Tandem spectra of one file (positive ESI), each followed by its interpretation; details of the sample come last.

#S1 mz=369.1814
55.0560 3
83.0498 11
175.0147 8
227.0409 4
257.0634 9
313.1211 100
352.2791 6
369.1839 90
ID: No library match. No confident formula. Mass differences fit C4H8 to 313.1211. By mass alone: 83.0498 C5H7O+. It comes off at 0.7 min.

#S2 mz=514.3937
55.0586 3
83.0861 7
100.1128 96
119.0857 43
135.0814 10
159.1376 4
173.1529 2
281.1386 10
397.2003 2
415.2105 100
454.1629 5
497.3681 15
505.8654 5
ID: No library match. No confident formula. Mass differences fit NH3 to 497.3681. By mass alone: 135.0814 C9H11O+, 119.0857 C9H11+, 100.1128 C6H14N+, 83.0861 C6H11+. It comes off at 0.8 min.

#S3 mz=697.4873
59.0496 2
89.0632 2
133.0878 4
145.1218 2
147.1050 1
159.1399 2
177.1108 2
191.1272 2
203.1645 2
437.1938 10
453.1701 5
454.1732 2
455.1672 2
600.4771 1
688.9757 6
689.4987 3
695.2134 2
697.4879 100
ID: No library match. No confident formula. By mass alone: 59.0496 C3H7O+. It comes off at 0.8 min.

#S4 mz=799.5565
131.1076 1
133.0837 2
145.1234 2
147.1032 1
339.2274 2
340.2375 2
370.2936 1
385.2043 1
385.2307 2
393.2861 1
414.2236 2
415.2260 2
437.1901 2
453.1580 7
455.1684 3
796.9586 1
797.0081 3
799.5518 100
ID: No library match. No confident formula. By mass alone: 145.1234 C8H17O2+, 131.1076 C7H15O2+. It comes off at 0.8 min.

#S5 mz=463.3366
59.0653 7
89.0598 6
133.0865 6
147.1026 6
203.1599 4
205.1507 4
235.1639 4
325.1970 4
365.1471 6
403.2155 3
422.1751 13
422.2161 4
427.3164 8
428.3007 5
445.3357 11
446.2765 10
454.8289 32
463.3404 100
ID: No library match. No confident formula. Mass differences fit H2O + NH3 to 428.3007, 2 H2O to 427.3164. By mass alone: 133.0865 C6H13O3+, 89.0598 C4H9O2+. Often a marker: 133.0865 (polyethylene glycol unit), 89.0598 (polyethylene glycol unit); isomers are possible. It comes off at 0.8 min.

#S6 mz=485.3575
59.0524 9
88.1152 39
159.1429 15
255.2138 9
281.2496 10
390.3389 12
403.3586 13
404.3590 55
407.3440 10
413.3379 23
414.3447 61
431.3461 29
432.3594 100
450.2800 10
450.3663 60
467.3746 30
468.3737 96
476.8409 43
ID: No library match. No confident formula. It comes off at 0.8 min.

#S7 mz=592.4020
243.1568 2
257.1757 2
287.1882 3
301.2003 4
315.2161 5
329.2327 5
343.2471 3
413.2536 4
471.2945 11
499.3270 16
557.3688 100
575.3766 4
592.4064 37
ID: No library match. No confident formula. Mass differences fit H2O + NH3 to 557.3688. It comes off at 0.8 min.

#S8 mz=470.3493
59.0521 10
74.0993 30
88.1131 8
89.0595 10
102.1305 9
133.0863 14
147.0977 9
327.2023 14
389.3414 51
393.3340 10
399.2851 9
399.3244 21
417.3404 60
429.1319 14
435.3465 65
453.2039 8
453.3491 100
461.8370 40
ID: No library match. No confident formula. By mass alone: 89.0595 C4H9O2+, 88.1131 C5H14N+. It comes off at 0.9 min.

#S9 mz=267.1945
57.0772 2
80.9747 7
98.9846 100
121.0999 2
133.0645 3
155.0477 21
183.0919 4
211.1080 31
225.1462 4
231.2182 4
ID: Best ion formula, uncertain: C16H27O3+. This spectrum alone may not be enough to confirm it. Some main peaks are unassigned, so the spectrum may be mixed. It comes off at 1.0 min.

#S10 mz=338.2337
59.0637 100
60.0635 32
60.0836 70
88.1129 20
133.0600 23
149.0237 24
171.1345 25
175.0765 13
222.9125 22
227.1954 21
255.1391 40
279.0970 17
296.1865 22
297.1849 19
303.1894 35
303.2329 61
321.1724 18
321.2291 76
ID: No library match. No confident formula. Mass differences fit C3H6 to 296.1865. By mass alone: 88.1129 C5H14N+. It comes off at 1.2 min.

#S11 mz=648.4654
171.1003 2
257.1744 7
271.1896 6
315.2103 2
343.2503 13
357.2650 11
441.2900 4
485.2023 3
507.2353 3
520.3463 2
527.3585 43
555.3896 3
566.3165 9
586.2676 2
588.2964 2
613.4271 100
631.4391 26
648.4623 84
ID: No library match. Candidate ion formulas, none certain: C41H62NO5+ (score 0.17, explains 80%). Mass differences fit NH3 to 631.4391, H2O + NH3 to 613.4271. It comes off at 1.4 min.

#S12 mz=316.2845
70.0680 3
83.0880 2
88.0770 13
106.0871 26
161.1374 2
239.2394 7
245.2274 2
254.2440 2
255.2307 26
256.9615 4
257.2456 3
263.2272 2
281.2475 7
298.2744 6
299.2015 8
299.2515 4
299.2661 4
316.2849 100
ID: Tentatively N,N-bis(2-hydroxyethyl)tetradecanamide, CCCCCCCCCCCCCC(=O)N(CCO)CCO or a related isomer (C18H37NO3, [M+H]+). It comes off at 1.5 min.
Structure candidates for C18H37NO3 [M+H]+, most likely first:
- N,N-bis(2-hydroxyethyl)tetradecanamide, CCCCCCCCCCCCCC(=O)N(CCO)CCO 54%
- not listed 46%
Peaks:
- 88.0770: C4H10NO+
- 106.0871: C4H12NO2+
- 245.2274: C18H29+
- 255.2307: C16H31O2+
- 257.2456: C16H33O2+
- 281.2475: C18H33O2+
- 298.2744: C18H36NO2+
- 316.2849: C18H38NO3+ precursor

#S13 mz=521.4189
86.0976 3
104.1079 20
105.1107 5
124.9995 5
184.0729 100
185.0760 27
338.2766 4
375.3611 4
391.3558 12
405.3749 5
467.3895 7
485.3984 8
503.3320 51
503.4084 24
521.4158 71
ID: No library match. No confident formula. Mass differences fit H2O to 503.4084. By mass alone: 104.1079 C5H14NO+. Often a marker: 104.1079 (choline); isomers are possible. It comes off at 1.5 min.

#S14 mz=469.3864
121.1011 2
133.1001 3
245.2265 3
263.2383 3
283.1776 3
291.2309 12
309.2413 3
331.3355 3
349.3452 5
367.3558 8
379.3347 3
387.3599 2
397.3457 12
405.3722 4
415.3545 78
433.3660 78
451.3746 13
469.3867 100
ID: Likely formula C28H52O5 ([M+H]+, ion C28H53O5+). It comes off at 1.5 min.
Peaks:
- 349.3452: C24H45O+
- 367.3558: C24H47O2+
- 397.3457: C28H45O+
- 405.3722: C27H49O2+
- 415.3545: C28H47O2+
- 433.3660: C28H49O3+
- 469.3867: C28H53O5+ precursor

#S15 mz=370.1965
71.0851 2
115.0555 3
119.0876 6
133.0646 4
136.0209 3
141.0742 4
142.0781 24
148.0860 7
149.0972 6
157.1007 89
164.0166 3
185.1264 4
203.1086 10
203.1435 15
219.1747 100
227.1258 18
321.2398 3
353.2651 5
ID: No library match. No confident formula. By mass alone: 157.1007 C12H13+, 149.0972 C10H13O+. It comes off at 1.6 min.

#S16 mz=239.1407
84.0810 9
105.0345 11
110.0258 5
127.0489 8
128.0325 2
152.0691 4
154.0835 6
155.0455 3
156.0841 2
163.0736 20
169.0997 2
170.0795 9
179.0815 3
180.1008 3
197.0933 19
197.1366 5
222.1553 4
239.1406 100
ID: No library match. No confident formula. Mass differences fit C3H6 to 197.0933. By mass alone: 84.0810 C5H10N+. Often a marker: 84.0810 (lysine or pipecolate immonium); isomers are possible. It comes off at 1.9 min.

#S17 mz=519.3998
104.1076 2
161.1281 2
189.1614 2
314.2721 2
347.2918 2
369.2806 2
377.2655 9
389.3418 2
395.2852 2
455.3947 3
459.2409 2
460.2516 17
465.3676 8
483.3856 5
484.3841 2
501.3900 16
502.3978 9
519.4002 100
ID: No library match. No confident formula. Mass differences fit H2O to 501.3900, 3 H2O to 465.3676. By mass alone: 104.1076 C5H14NO+. It comes off at 2.0 min.

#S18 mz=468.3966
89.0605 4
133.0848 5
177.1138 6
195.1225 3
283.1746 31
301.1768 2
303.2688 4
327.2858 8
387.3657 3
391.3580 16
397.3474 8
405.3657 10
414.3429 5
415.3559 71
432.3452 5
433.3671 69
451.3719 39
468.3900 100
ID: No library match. No confident formula. Mass differences fit NH3 to 451.3719. By mass alone: 89.0605 C4H9O2+. It comes off at 2.1 min.

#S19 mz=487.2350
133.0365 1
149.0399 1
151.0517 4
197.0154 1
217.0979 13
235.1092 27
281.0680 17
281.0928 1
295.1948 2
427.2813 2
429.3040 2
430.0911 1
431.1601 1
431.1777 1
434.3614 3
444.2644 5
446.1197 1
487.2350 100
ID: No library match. Candidate ion formulas, none certain: C26H36N2O5P+ (score 0.08, explains 72%). It comes off at 2.2 min.

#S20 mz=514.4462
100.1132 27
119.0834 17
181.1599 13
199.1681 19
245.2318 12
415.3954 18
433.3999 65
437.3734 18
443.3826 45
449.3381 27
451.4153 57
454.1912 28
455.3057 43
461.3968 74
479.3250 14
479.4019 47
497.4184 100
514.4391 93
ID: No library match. No confident formula. Mass differences fit NH3 to 497.4184. By mass alone: 100.1132 C6H14N+. It comes off at 2.2 min.

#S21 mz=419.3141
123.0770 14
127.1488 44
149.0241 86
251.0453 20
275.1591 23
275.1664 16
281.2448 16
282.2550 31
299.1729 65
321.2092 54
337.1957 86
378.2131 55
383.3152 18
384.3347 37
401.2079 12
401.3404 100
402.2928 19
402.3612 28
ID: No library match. No confident formula. By mass alone: 127.1488 C9H19+. It comes off at 2.3 min.

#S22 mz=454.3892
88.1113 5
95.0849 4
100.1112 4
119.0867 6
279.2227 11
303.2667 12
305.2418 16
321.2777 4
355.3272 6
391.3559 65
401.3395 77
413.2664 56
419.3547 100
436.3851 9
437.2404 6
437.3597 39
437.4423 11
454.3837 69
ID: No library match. Candidate ion formulas, none certain: C27H52NO4+ (score 0.85, explains 58%). If C27H52NO4+: fragment formulas: 437.3597 C27H49O4+, 419.3547 C27H47O3+, 401.3395 C27H45O2+, 391.3559 C26H47O2+, 119.0867 C9H11+, 95.0849 C7H11+, 88.1113 C5H14N+. Mass differences fit H2O + NH3 to 419.3547. It comes off at 2.3 min.

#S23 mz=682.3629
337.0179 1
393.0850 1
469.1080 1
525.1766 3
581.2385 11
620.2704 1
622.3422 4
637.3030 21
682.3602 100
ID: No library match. No confident formula. Mass differences fit C2H7N to 637.3030, C2H4O2 to 622.3422. It comes off at 2.5 min.

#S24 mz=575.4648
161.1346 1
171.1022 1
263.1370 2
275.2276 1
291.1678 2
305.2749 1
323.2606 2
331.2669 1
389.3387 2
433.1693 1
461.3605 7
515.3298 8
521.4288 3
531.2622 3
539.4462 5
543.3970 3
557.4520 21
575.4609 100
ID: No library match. No confident formula. Mass differences fit H2O to 557.4520, 2 H2O to 539.4462. It comes off at 2.7 min.

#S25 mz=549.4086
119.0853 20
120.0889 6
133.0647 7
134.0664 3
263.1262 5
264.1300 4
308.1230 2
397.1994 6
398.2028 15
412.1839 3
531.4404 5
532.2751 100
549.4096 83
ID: Best ion formula, uncertain: C31H58NaO6+. It comes off at 2.8 min.

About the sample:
Organism: Homo sapiens
Study design: Postmortem serum from infants who died of Sudden Infant Death Syndrome was compared with control infants by lipidomics. Pooled plasma, experiment pool and lipid standard runs serve as quality and reference samples.
Clinical group: Sudden Infant Death Syndrome
Material: postmortem serum
Method: positive mode
Data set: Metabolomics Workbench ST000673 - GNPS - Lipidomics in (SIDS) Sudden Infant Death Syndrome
